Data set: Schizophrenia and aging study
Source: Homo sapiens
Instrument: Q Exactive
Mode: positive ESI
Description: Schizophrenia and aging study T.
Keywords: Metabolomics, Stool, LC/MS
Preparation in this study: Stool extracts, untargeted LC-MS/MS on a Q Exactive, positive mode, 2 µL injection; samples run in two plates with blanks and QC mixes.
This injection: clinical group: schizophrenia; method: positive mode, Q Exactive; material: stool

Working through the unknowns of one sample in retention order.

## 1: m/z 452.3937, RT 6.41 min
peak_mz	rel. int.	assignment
57.070	381	C4H9+
69.070	58	C5H9+
71.086	432	C5H11+
85.101	274	C6H13+
87.044	65	C4H7O2+
89.060	999
91.889	77
95.085	67	C7H11+
109.101	84	C8H13+
133.086	594
177.112	89
239.149	376	C10H23O6+
317.206	156
435.368	127	C24H51O6+
Assignment: [M+NH4]+ of C24H50O6; a weak lead is CCCCCCCCCCCCCCOCCOCCOCCOCCOCCO or something close to it.
Chance of each structure for C24H50O6 [M+NH4]+: CCCCCCCCCCCCCCOCCOCCOCCOCCOCCO: 53% | other: 47%

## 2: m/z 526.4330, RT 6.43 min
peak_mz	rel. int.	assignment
57.070	171	C4H9+
71.086	167	C5H11+
81.070	42	C6H9+
85.101	121	C6H13+
87.044	45	C4H7O2+
89.060	999
90.063	51
133.086	636
177.112	120
327.201	183	C14H31O8+
Assignment: [M+NH4]+ of C27H56O8; a weak lead is CCCCCCCCCCCCCOCCOCCOCCOCCOCCOCCOCCO or something close to it. Class: Organooxygen compounds.
Chance of each structure for C27H56O8 [M+NH4]+: CCCCCCCCCCCCCOCCOCCOCCOCCOCCOCCOCCO: 67% | CC(C)CCCCCCCCCCOCCOCCOCCOCCOCCOCCOCCO: 4% | other: 29%

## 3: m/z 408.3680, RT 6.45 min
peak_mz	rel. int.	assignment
57.070	465	C4H9+
69.070	73	C5H9+
71.086	433	C5H11+
85.101	360	C6H13+
87.044	72	C4H7O2+
89.060	999
95.085	87	C7H11+
107.070	71	C4H11O3+
109.101	88	C8H13+
133.086	514
177.112	103
195.123	691	C8H19O5+
391.341	302	C22H47O5+
392.345	82
Assignment: [M+NH4]+ of C22H46O5; a weak lead is 2-[2-[2-(2-tetradecoxyethoxy)ethoxy]ethoxy]ethanol, CCCCCCCCCCCCCCOCCOCCOCCOCCO or something close to it.
Chance of each structure for C22H46O5 [M+NH4]+: 2-[2-[2-(2-tetradecoxyethoxy)ethoxy]ethoxy]ethanol, CCCCCCCCCCCCCCOCCOCCOCCOCCO: 67% | other: 33%

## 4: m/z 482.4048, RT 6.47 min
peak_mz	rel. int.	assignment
57.070	177	C4H9+
69.070	45	C5H9+
71.086	164	C5H11+
85.029	47	C4H5O2+
85.101	130	C6H13+
87.044	45	C4H7O2+
89.060	999
133.086	548
134.090	47
155.011	82
177.112	151
283.175	331	C12H27O7+
284.179	50
465.379	49	C25H53O7+
Assignment: Ion C25H56NO7+, likely [M+NH4]+ of C25H52O7; structure open.
Chance of each structure for C25H52O7 [M+NH4]+: CCCCCCCCCCCCCOCCOCCOCCOCCOCCOCCO: 21% | CCCCCCCCCCCC(C)OCCOCCOCCOCCOCCOCCO (in silico): 12% | CC(C)CCCCCCCCCCOCCOCCOCCOCCOCCOCCO: 3% | other: 64%

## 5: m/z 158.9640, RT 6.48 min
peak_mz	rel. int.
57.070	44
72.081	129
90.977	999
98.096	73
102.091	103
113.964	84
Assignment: Reads as inorganic or metal-containing ion. A better scan would help confirm this.

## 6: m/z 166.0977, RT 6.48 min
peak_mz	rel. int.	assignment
59.061	43	C2H7N2+
83.060	78	C4H7N2+
84.960	421
91.889	48
102.970	72
107.060	73	C6H7N2+
124.087	999	C6H10N3+
125.071	90	C6H9N2O+
125.082	96
125.090	67
148.087	98	C8H10N3+
166.098	364	precursor
Assignment: Ion C8H12N3O+, likely [M+H]+ of C8H11N3O; structure open.
Chance of each structure for C8H11N3O [M+H]+: N-(2,4-diaminophenyl)acetamide, CC(=O)Nc1ccc(N)cc1N: 8% | CC(=O)Nc1cnc(C)nc1C (in silico): 5% | N-(2,5-dimethylpyrimidin-4-yl)acetamide, CC(=O)Nc1nc(C)ncc1C (in silico): 3% | other: 84%

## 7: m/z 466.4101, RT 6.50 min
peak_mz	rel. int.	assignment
57.070	419	C4H9+
69.070	69	C5H9+
71.086	591	C5H11+
83.086	113	C6H11+
85.101	321	C6H13+
89.060	999
91.889	131
109.101	81	C8H13+
123.117	80	C9H15+
133.086	686
177.112	115
188.071	160
239.149	371	C10H23O6+
449.384	110	C25H53O6+
Assignment: [M+NH4]+ of C25H52O6; a weak lead is CCCCCCCCCCCCCCCOCCOCCOCCOCCOCCO or something close to it.
Chance of each structure for C25H52O6 [M+NH4]+: CCCCCCCCCCCCCCCOCCOCCOCCOCCOCCO: 53% | other: 47%

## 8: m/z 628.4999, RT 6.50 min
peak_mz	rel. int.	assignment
73.065	68	C4H9O+
87.044	61	C4H7O2+
89.060	999	C4H9O2+
91.889	66
133.086	618	C6H13O3+
177.112	123	C8H17O4+
291.290	42
303.180	53	C15H27O6+
347.665	49
381.935	44
415.253	121	C18H39O10+
428.410	45
471.862	65
534.111	48
Assignment: [M+NH4]+ of C32H66O10; a weak lead is CCCCCCCCCCCCCCOCCOCCOCCOCCOCCOCCOCCOCCOCCO or something close to it. Class: Organooxygen compounds.
Chance of each structure for C32H66O10 [M+NH4]+: CCCCCCCCCCCCCCOCCOCCOCCOCCOCCOCCOCCOCCOCCO: 64% | other: 36%

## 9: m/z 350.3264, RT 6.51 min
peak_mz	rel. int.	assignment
57.070	219	C4H9+
71.086	204	C5H11+
85.101	146	C6H13+
89.060	943
90.063	52
95.085	43	C7H11+
107.070	55	C4H11O3+
133.086	189
151.096	999	C6H15O4+
152.100	79
333.299	64	C19H41O4+
Assignment: [M+NH4]+ of C19H40O4; a weak lead is 2-[2-(2-tridecoxyethoxy)ethoxy]ethanol, CCCCCCCCCCCCCOCCOCCOCCO or something close to it.
Chance of each structure for C19H40O4 [M+NH4]+: 2-[2-(2-tridecoxyethoxy)ethoxy]ethanol, CCCCCCCCCCCCCOCCOCCOCCO: 59% | 2-[2-[2-(11-methyldodecoxy)ethoxy]ethoxy]ethanol, CC(C)CCCCCCCCCCOCCOCCOCCO: 7% | other: 34%

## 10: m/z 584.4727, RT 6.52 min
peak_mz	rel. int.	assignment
87.044	43	C4H7O2+
89.060	999	C4H9O2+
90.063	68
133.086	663	C6H13O3+
177.112	172	C8H17O4+
371.227	109	C16H35O9+
Assignment: [M+NH4]+ of C30H62O9; a weak lead is CCCCCCCCCCCCCCOCCOCCOCCOCCOCCOCCOCCOCCO or something close to it. Class: Organooxygen compounds.
Chance of each structure for C30H62O9 [M+NH4]+: CCCCCCCCCCCCCCOCCOCCOCCOCCOCCOCCOCCOCCO: 59% | other: 41%

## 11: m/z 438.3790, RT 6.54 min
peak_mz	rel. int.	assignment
57.070	202	C4H9+
71.086	220	C5H11+
81.070	140	C6H9+
85.101	193	C6H13+
89.060	999
95.085	196	C7H11+
109.101	159	C8H13+
133.086	742
135.117	122	C10H15+
149.133	119	C11H17+
189.164	132	C14H21+
191.180	180	C14H23+
203.179	186	C15H23+
239.149	473	C10H23O6+
Assignment: Tentative composition C23H52NO6+.
Chance of each structure for C23H48O6 [M+NH4]+: 2-[2-[2-[2-(2-tridecoxyethoxy)ethoxy]ethoxy]ethoxy]ethanol, CCCCCCCCCCCCCOCCOCCOCCOCCOCCO: 33% | CCCCCCCCC(CCCC)OCCOCCOCCOCCOCCO: 4% | other: 63%

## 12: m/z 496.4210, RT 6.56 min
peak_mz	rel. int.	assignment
57.070	61	C4H9+
59.049	43	C3H7O+
71.086	77	C5H11+
85.101	43	C6H13+
89.060	999
91.889	42
133.086	547
177.112	129
283.175	371	C12H27O7+
Assignment: Ion C26H58NO7+, likely [M+NH4]+ of C26H54O7; structure open.
Chance of each structure for C26H54O7 [M+NH4]+: 3,6,9,12,15,18-Hexaoxadotriacontan-1-ol, CCCCCCCCCCCCCCOCCOCCOCCOCCOCCOCCO: 30% | CCCCCCCCCCCCC(C)OCCOCCOCCOCCOCCOCCO (in silico): 7% | other: 63%

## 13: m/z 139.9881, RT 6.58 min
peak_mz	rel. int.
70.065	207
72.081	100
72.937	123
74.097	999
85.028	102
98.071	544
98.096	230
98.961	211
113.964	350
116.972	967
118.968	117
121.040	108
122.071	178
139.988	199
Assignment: Reads as inorganic or metal-containing ion. A better scan would help confirm this.

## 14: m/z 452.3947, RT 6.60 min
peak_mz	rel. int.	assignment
57.070	46	C4H9+
71.086	43	C5H11+
89.060	999
90.063	60
133.086	656
134.089	53
151.096	51	C6H15O4+
177.112	76
195.123	46	C8H19O5+
239.149	600	C10H23O6+
240.152	59
Assignment: Likely CCCCCCCCCCCCCCOCCOCCOCCOCCOCCO or a close isomer (C24H50O6, [M+NH4]+).
Chance of each structure for C24H50O6 [M+NH4]+: CCCCCCCCCCCCCCOCCOCCOCCOCCOCCO: 74% | other: 26%

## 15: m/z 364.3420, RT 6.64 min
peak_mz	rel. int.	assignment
71.086	48	C5H11+
89.060	851
90.063	52
133.086	142
151.097	999	C6H15O4+
152.100	82
Assignment: [M+NH4]+ of C20H42O4; a weak lead is 2-[2-(2-tetradecoxyethoxy)ethoxy]ethanol, CCCCCCCCCCCCCCOCCOCCOCCO or something close to it.
Chance of each structure for C20H42O4 [M+NH4]+: 2-[2-(2-tetradecoxyethoxy)ethoxy]ethanol, CCCCCCCCCCCCCCOCCOCCOCCO: 51% | 2-[2-(2-tetradecan-2-yloxyethoxy)ethoxy]ethanol, CCCCCCCCCCCCC(C)OCCOCCOCCO: 5% | other: 44%

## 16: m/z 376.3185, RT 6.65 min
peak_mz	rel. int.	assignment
57.070	289	C4H9+
71.086	257	C5H11+
89.060	234
95.086	158	C7H11+
97.065	129	C6H9O+
99.044	157	C5H7O2+
101.060	110	C5H9O2+
113.060	112	C6H9O2+
133.086	134
151.096	251
335.167	452
336.169	112
337.167	147
376.318	999	precursor
Assignment: Ion formula C22H43NNaO2+; adduct and structure open. This ion alone may not settle the call.

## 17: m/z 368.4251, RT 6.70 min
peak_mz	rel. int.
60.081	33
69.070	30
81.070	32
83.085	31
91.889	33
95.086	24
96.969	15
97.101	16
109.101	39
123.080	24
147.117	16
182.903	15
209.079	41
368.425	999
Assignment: Tentative composition C25H54N+. A better scan would help confirm this.

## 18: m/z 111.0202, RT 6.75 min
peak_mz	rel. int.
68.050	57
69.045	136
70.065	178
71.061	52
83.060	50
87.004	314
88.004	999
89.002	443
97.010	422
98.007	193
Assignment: Unknown.

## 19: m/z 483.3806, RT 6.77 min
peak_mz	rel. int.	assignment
53.929	48
57.070	49	C4H9+
85.028	53	C4H5O2+
89.060	311
95.085	84	C7H11+
107.085	64	C8H11+
109.101	53	C8H13+
123.081	48	C8H11O+
133.086	139
240.231	194
283.175	59
453.372	47	C29H50NaO2+
466.336	47
483.381	999	precursor
Assignment: Tentative composition C30H52NaO3+.

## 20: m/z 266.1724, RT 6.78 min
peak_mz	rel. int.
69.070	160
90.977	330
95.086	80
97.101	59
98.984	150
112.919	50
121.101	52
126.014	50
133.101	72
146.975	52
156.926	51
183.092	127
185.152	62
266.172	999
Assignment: Tentative composition C13H25NNaO3+. This ion alone may not settle the call.

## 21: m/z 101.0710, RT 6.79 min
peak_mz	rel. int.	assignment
59.061	999	C2H7N2+
60.045	190	C2H6NO+
101.071	57	precursor
Assignment: Ion C4H9N2O+, likely [M+H]+ of C4H8N2O; structure open.
Chance of each structure for C4H8N2O [M+H]+: N-(1-aminoethylidene)acetamide, CC(=O)N=C(C)N: 20% | N-(methyliminomethyl)acetamide, CN=CNC(C)=O: 5% | other: 75%

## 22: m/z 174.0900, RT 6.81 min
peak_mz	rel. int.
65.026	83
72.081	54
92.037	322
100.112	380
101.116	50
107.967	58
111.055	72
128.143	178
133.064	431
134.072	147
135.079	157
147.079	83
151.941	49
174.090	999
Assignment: Precursor loses HCN to 147.079. Small ions: 134.072 C7H8N3+, 100.112 C6H14N+, 72.081 C4H10N+.

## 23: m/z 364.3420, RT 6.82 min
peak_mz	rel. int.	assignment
57.070	250	C4H9+
71.086	312	C5H11+
85.101	235	C6H13+
89.060	999
90.977	183
91.889	126
97.065	98	C6H9O+
97.101	88	C7H13+
107.070	87	C4H11O3+
133.086	313
151.096	859	C6H15O4+
158.964	115
184.889	164
347.315	91	C20H43O4+
Assignment: [M+NH4]+ of C20H42O4; a weak lead is 2-[2-(2-tetradecoxyethoxy)ethoxy]ethanol, CCCCCCCCCCCCCCOCCOCCOCCO or something close to it. Class: Organooxygen compounds.
Chance of each structure for C20H42O4 [M+NH4]+: 2-[2-(2-tetradecoxyethoxy)ethoxy]ethanol, CCCCCCCCCCCCCCOCCOCCOCCO: 67% | other: 33%

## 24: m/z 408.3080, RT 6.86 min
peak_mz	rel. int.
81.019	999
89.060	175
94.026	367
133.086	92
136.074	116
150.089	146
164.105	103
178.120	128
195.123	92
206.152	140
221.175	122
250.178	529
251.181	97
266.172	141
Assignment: Small ions: 133.086 C6H13O3+, 89.060 C4H9O2+. Often a marker: 89.060 (polyethylene glycol unit); isomers are possible.

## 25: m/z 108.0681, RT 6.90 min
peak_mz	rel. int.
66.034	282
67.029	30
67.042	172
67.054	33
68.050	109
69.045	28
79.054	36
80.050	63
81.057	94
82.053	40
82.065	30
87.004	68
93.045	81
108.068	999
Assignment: Precursor loses HCN to 81.057. Small ions: 93.045 C5H5N2+, 80.050 C5H6N+, 79.054 C6H7+, 69.045 C3H5N2+, 68.050 C4H6N+, 67.054 C5H7+, 67.029 C3H3N2+, 66.034 C4H4N+.

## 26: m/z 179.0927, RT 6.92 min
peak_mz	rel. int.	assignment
95.060	297	C5H7N2+
97.076	149	C5H9N2+
110.071	104	C5H8N3+
116.972	327
123.080	209
135.117	278
136.087	132	C7H10N3+
137.082	999	C6H9N4+
138.086	108
138.103	143
139.098	149
139.988	198
140.068	92
179.093	214	precursor
Assignment: Tentative composition C8H11N4O+.

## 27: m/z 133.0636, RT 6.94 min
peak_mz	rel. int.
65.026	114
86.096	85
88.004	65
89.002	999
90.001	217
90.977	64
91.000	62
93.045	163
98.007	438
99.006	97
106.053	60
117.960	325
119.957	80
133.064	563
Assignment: Small ions: 93.045 C5H5N2+, 86.096 C5H12N+.

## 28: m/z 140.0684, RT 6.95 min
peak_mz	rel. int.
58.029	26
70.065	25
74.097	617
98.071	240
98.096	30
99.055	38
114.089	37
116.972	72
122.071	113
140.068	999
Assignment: Small ions: 99.055 C4H7N2O+, 98.071 C4H8N3+.

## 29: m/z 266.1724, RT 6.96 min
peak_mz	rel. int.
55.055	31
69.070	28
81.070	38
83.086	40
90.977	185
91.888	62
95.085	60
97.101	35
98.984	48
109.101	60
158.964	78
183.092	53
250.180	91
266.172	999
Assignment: Ion formula C13H25NNaO3+; adduct and structure open. This ion alone may not settle the call.
